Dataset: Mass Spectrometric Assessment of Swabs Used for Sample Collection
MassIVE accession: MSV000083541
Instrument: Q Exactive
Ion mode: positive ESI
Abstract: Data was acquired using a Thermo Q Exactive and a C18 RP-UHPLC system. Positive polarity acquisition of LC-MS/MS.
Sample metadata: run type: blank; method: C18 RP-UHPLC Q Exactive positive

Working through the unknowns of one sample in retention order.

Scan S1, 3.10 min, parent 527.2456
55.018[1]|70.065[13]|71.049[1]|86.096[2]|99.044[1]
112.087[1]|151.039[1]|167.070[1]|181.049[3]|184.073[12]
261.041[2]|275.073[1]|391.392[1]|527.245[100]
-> Low-mass fragments fit 112.087 C5H10N3+, 99.044 C5H7O2+, 86.096 C5H12N+, 71.049 C4H7O+, 70.065 C4H8N+, 55.018 C3H3O+.

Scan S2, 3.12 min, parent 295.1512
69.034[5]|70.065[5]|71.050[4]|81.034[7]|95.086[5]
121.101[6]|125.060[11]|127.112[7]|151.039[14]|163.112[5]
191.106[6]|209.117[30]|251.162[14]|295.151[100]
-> Losses from the precursor: CO2 to 251.162. Low-mass fragments fit 127.112 C8H15O+, 125.060 C7H9O2+, 121.101 C9H13+, 95.086 C7H11+, 81.034 C5H5O+, 71.050 C4H7O+, 70.065 C4H8N+, 69.034 C4H5O+.

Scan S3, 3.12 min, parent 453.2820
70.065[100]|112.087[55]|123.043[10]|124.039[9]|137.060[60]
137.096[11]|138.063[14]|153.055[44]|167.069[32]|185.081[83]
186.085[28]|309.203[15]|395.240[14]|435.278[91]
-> Low-mass fragments fit 153.055 C8H9O3+, 137.096 C9H13O+, 124.039 C6H6NO2+, 112.087 C5H10N3+, 70.065 C4H8N+.
